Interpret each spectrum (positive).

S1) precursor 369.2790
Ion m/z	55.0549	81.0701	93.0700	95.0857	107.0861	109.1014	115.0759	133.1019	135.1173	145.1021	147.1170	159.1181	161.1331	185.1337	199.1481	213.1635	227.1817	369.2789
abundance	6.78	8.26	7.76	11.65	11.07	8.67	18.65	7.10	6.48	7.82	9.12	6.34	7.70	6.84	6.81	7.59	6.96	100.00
assignment	C4H7+	C6H9+	C7H9+	C7H11+	C8H11+	C8H13+	C6H11O2+	C10H13+	C10H15+	C11H13+	C11H15+	-	C12H17+	C14H17+	C15H19+	C16H21+	-	precursor
Assignment: C25H37O2+; most likely C25H40O4 as [M+H-2H2O]+. No structure assigned. Likely class: Steroids and steroid derivatives. Confidence 0.84. Observed at 6.4 min.

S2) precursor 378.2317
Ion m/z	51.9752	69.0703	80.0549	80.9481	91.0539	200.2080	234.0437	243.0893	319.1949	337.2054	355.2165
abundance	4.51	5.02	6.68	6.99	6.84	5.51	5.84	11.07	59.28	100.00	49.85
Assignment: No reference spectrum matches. No formula scored well. Fragments with one fitting formula: 91.0539 C7H7+, 69.0703 C5H9+. Observed at 6.5 min.

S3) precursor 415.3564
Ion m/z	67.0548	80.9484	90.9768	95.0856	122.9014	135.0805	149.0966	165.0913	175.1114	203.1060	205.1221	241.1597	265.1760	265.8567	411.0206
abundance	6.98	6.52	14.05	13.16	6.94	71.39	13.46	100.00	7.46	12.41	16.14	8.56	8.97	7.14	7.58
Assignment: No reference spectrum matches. Tentative formulas, best first: C28H47O2+ (66% of fragment height). Under C28H47O2+: peaks explained: 205.1221 C13H17O2+, 203.1060 C13H15O2+, 175.1114 C12H15O+, 165.0913 C10H13O2+, 149.0966 C10H13O+, 135.0805 C9H11O+, 95.0856 C7H11+, 67.0548 C5H7+. Observed at 6.7 min.

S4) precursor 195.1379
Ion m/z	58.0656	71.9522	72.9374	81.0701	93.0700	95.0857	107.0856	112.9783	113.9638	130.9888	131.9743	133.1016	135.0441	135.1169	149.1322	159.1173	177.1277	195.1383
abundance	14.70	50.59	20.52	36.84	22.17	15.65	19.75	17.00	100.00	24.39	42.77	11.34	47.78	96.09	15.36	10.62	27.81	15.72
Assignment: C12H19O2+; most likely C12H18O2 as [M+H]+. No structure assigned. Observed at 6.7 min.

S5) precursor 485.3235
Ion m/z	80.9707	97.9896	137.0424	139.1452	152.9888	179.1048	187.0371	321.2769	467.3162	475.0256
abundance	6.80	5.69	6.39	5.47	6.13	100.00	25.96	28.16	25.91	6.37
assignment	-	-	-	-	-	C9H16NaO2+	C9H8NaO3+	C19H38NaO2+	-	-
Assignment: Best ion formula, uncertain: C28H46NaO5+. Confidence 0.63. Observed at 7.2 min.

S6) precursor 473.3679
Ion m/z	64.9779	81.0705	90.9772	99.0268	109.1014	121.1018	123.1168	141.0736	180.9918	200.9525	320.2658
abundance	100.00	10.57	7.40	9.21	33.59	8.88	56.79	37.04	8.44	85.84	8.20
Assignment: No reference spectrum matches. No formula scored well. Fragments with one fitting formula: 123.1168 C9H15+, 121.1018 C9H13+, 109.1014 C8H13+, 81.0705 C6H9+. Observed at 7.9 min.

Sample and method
Organism: Rattus norvegicus
Instrument: Q Exactive
Preparation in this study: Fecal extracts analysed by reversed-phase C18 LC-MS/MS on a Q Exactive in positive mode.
Run details: material: feces; setting: chronic disruption of rhythms; treatment: prebiotic diet
Project: ONR Primary - Rat - fecal
Keywords: ONR, Stool, metabolomics, sleep, GNPS
